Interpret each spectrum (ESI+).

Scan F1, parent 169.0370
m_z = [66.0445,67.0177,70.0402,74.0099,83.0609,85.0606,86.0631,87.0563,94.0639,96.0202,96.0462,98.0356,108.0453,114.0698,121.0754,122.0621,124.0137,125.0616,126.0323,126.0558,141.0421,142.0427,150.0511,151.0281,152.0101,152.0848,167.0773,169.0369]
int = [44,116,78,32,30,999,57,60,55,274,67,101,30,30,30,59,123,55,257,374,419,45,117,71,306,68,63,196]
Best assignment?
Ion formula C5H5N4O3+; adduct and structure open. A better scan would help confirm this. Some main peaks are unassigned, so the spectrum may be mixed. Retention 19 s.

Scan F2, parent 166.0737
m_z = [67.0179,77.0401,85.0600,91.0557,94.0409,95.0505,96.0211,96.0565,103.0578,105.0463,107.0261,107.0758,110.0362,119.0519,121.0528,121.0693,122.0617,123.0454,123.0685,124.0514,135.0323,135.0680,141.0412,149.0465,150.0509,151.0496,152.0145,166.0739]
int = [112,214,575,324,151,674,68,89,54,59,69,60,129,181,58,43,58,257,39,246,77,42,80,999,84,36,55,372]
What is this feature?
Likely formula C6H7N5O ([M+H]+, ion C6H8N5O+). Retention 19 s.

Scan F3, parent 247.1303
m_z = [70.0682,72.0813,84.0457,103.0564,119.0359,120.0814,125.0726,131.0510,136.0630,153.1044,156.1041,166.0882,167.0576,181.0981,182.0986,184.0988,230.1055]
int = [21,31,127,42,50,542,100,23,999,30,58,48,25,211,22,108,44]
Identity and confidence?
Likely formula C10H18N2O5 ([M+H]+, ion C10H19N2O5+). Likely class: Carboxylic acids and derivatives. Retention 30 s.
Chance of each structure for C10H18N2O5 [M+H]+: 0.27 gamma-glutamylvaline, CC(C)C(NC(=O)CCC(N)C(=O)O)C(=O)O | 0.07 2-amino-5-[[(1S)-1-carboxybutyl]amino]-5-oxopentanoic acid, CCCC(NC(=O)CCC(N)C(=O)O)C(=O)O | 0.66 not listed
Peak formulas, by exact mass: 84.0457 = C4H6NO+ | 119.0359 = C4H7O4+ | 120.0814 = C8H10N+ | 125.0726 = C6H9N2O+ | 156.1041 = C8H14NO2+ (loss of C2H5NO3) | 166.0882 = C9H12NO2+ (loss of CH7NO3) | 181.0981 = C9H13N2O2+ (loss of CH6O3) | 184.0988 = C9H14NO3+ (loss of CH5NO2) | 230.1055 = C10H16NO5+ (loss of NH3)

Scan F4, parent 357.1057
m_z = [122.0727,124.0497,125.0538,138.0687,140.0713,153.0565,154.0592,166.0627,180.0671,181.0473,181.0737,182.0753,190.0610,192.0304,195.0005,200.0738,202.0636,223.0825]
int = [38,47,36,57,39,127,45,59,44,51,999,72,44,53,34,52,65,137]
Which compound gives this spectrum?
Losses from the precursor: C6H8O6 to 181.0737. Low-mass fragments fit 153.0565 C8H9O3+. Tentative formulas, best first: C13H17N4O8+, score 0.37. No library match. Retention 38 s.

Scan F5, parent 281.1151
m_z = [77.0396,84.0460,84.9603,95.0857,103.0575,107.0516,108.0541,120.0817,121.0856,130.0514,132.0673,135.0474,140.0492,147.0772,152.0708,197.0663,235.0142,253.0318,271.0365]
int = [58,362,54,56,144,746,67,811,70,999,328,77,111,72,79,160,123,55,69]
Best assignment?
Likely formula C13H16N2O5 ([M+H]+, ion C13H17N2O5+). Likely class: Carboxylic acids and derivatives. A better scan would help confirm this. Retention 52 s.
Peak formulas, by exact mass: 77.0396 = C6H5+ | 84.0460 = C4H6NO+ | 95.0857 = C7H11+ | 120.0817 = C8H10N+ | 130.0514 = C5H8NO3+ | 132.0673 = C5H10NO3+ | 140.0492 = C7H8O3+• | 147.0772 = C5H11N2O3+

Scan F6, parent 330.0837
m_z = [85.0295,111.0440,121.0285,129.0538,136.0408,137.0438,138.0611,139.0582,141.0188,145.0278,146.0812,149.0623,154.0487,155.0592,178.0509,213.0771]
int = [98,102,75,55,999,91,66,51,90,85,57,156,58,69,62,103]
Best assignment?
Likely formula C13H15NO9 ([M+H]+, ion C13H16NO9+). Likely class: Organooxygen compounds. Retention 54 s.
Peak formulas, by exact mass: 85.0295 = C4H5O2+ | 111.0440 = C6H7O2+ | 121.0285 = C7H5O2+ | 136.0408 = C7H6NO2+ | 141.0188 = C6H5O4+ | 178.0509 = C9H8NO3+ | 213.0771 = C10H13O5+

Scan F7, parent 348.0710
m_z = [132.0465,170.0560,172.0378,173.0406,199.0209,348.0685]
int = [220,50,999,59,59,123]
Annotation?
Likely formula C14H15NO8 ([M+Na]+, ion C14H15NNaO8+). Likely class: Organooxygen compounds. Retention 56 s.
Chance of each structure for C14H15NO8 [M+Na]+: 0.05 Dihyroxy-1H-indole glucuronide I, O=C(O)C1OC(Oc2cc3[nH]ccc3cc2O)C(O)C(O)C1O | 0.05 O=C(O)C1OC(OC2C=NOc3ccccc32)C(O)C(O)C1O (in silico) | 0.90 not listed
Peak formulas, by exact mass: 132.0465 = C8H6NO+ | 172.0378 = C8H7NNaO2+ | 348.0685 = precursor

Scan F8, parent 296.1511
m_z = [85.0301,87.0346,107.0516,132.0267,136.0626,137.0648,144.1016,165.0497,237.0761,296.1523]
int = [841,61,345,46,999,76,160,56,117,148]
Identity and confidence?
Ion formula C15H22NO5+; adduct and structure open. A better scan would help confirm this. Retention 69 s.
Chance of each structure for C15H21NO5 [M+H]+: 0.15 4-hydroxyphenylacetoylcarnitine, C[N+](C)(C)CC(CC(=O)[O-])OC(=O)Cc1ccc(O)cc1 | 0.85 not listed
Peak formulas, by exact mass: 85.0301 = C4H5O2+ | 136.0626 = C4H10NO4+ | 296.1523 = precursor

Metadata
Organism: Homo sapiens
Acquired on: maXis
Clinical group: pregnant
Treatment: before probiotic supplement
Method: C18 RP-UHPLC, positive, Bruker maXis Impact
Material: urine
Project: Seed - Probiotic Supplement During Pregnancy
